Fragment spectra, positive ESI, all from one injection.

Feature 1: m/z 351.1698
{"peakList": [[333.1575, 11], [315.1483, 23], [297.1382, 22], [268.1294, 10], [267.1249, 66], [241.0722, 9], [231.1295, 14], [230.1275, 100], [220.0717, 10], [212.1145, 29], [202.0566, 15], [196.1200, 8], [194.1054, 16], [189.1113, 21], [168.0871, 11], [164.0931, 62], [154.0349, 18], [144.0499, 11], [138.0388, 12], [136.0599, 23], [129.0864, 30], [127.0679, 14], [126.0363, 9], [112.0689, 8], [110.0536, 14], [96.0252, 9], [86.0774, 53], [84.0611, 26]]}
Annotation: Mass differences fit 2 H2O to 315.1483, 3 H2O to 297.1382. tR 1.0 min.

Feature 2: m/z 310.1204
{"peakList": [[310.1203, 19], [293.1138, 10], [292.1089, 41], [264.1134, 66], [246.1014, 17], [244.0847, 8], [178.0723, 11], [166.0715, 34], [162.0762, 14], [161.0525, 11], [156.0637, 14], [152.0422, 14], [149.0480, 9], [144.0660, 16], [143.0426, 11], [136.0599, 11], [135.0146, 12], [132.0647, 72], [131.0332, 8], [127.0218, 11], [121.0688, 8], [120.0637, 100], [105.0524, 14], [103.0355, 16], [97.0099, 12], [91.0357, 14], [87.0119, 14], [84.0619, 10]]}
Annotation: Mass differences fit H2O to 292.1089. Low-mass fragments fit 144.0660 C6H10NO3+, 132.0647 C5H10NO3+. tR 1.2 min.

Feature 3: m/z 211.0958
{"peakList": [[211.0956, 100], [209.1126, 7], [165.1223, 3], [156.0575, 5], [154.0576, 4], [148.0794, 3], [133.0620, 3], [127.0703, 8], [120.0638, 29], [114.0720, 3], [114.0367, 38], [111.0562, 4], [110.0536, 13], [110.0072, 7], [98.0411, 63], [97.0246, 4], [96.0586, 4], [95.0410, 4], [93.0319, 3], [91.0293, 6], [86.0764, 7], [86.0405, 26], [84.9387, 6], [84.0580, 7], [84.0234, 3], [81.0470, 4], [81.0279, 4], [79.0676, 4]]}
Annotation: Low-mass fragments fit 91.0293 C5H3N2+. tR 1.2 min.

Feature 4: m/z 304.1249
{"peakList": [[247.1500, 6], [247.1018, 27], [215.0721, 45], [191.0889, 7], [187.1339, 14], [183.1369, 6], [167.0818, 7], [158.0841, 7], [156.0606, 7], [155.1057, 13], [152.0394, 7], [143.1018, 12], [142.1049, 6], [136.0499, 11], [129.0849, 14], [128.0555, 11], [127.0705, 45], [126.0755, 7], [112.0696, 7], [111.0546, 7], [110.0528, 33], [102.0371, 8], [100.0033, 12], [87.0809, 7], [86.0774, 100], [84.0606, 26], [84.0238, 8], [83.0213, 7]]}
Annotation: Low-mass fragments fit 100.0033 C3H2NO3+. tR 1.3 min.

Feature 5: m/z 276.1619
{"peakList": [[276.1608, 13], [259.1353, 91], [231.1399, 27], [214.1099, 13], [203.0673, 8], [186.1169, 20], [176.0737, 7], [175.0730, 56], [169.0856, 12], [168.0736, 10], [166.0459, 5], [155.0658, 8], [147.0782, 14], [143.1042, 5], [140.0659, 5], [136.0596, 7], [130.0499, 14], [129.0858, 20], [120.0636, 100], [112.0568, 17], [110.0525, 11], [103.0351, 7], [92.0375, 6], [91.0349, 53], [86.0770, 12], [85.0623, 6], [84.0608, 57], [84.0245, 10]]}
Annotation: Mass differences fit NH3 to 259.1353, CH3NO to 231.1399. Low-mass fragments fit 130.0499 C5H8NO3+. tR 1.4 min.

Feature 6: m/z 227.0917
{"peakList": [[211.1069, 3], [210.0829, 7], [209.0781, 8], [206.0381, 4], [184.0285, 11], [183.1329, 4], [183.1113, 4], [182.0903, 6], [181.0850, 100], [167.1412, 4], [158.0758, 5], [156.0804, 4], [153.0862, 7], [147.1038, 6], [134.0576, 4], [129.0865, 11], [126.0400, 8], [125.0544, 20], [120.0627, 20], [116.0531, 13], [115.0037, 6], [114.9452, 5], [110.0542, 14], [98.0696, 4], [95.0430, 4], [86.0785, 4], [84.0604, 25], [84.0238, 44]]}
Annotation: Tentative composition C11H15O5+. This spectrum alone may not be enough to confirm it. Some main peaks are unassigned, so the spectrum may be mixed. tR 1.5 min.

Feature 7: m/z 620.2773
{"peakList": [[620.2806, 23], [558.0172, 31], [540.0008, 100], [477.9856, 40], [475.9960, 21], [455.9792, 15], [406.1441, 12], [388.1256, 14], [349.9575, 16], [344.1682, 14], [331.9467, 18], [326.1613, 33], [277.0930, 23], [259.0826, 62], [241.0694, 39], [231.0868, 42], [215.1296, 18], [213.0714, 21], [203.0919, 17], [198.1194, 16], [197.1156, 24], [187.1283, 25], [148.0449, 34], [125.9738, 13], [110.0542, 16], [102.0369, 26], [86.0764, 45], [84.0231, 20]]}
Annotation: Ion formula C25H42N5O13+; adduct and structure open. This scan alone may not settle the call. tR 1.5 min.

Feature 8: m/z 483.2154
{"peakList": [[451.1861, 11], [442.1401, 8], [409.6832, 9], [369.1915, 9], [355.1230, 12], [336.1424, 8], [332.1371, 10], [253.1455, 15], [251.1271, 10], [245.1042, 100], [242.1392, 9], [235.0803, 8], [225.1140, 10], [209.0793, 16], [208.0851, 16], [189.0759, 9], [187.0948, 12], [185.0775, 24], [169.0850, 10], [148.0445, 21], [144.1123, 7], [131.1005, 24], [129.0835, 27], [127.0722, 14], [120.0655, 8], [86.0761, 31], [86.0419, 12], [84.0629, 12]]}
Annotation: Low-mass fragments fit 144.1123 C6H14N3O+, 120.0655 C4H10NO3+. tR 1.6 min.

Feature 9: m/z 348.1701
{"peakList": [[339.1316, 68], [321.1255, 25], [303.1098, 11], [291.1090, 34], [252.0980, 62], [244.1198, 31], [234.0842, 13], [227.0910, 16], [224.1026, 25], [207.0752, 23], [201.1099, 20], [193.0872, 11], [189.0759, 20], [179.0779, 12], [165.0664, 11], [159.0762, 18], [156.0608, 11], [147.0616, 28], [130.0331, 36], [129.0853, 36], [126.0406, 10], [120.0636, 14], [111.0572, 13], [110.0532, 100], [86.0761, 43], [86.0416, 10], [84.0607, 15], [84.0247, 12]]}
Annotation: Low-mass fragments fit 159.0762 C6H11N2O3+. tR 1.7 min.

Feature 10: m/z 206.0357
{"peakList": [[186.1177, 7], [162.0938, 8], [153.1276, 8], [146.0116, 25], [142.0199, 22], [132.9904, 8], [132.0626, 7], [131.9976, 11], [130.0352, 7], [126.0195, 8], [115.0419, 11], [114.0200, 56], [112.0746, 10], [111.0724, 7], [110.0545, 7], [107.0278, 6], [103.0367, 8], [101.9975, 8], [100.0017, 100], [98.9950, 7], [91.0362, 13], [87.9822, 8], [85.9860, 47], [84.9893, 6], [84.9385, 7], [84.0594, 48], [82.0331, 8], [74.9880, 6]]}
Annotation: Mass differences fit CH2O2 + H2O to 142.0199. tR 1.7 min.

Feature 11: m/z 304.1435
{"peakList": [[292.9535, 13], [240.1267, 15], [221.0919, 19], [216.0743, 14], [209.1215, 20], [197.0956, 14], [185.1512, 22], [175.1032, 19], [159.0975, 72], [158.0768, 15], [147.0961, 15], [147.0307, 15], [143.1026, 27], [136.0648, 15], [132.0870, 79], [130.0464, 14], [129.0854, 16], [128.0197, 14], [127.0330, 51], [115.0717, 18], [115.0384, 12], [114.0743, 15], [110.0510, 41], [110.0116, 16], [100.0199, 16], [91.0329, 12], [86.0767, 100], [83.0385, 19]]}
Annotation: Mass differences fit CH2O2 + H2O to 240.1267. Low-mass fragments fit 115.0384 C5H7O3+. tR 1.8 min.

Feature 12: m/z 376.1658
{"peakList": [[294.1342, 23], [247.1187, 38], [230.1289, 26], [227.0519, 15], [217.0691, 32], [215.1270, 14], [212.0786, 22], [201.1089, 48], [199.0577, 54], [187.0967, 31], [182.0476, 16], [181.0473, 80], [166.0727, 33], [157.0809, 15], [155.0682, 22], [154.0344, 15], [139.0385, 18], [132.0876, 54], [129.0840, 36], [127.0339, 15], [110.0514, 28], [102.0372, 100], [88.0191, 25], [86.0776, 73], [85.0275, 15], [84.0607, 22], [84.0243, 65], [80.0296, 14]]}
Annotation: Tentative composition C19H23FN3O4+. This scan alone may not settle the call. tR 1.8 min.

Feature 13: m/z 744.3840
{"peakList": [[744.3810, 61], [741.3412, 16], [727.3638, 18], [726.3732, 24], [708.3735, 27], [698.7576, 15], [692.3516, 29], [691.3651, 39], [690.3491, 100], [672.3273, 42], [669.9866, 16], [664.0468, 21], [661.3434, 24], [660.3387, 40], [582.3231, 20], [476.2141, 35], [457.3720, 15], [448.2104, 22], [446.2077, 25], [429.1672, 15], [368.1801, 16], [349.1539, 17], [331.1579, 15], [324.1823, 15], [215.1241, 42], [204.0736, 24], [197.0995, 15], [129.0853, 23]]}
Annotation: Mass differences fit H2O to 726.3732, 3 H2O to 690.3491. tR 1.9 min.

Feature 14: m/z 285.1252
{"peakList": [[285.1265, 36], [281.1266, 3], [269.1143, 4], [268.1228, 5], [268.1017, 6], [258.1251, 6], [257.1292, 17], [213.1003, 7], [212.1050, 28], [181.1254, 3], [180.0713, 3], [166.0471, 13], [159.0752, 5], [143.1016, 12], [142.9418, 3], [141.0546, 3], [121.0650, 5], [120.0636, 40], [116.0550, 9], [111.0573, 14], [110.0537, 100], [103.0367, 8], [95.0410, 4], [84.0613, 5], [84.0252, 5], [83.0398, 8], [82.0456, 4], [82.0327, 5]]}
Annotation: Tentative composition C11H22N2NaO3S+. This ion alone may not settle the call. Some main peaks are unassigned, so the spectrum may be mixed. tR 1.9 min.

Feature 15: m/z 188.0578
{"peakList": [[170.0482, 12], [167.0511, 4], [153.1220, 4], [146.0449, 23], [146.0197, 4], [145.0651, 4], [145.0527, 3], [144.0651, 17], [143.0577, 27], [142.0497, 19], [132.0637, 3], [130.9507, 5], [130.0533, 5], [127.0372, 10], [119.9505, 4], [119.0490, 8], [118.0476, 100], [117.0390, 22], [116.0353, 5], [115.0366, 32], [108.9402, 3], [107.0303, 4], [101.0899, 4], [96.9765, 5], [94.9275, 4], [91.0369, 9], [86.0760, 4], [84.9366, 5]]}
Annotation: Mass differences fit H2O to 170.0482. tR 1.9 min.

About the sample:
MS platform: maXis
Preparation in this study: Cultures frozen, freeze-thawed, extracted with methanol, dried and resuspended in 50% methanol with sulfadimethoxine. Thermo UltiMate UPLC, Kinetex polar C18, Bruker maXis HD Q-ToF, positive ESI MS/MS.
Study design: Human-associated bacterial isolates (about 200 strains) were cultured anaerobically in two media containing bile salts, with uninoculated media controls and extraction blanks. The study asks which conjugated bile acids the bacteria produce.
Extract: methanol
Method: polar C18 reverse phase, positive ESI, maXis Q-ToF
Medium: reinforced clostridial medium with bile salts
Strain: Prevotella oris F0302
Time: 72 h anaerobic incubation
Run type: medium control
Title: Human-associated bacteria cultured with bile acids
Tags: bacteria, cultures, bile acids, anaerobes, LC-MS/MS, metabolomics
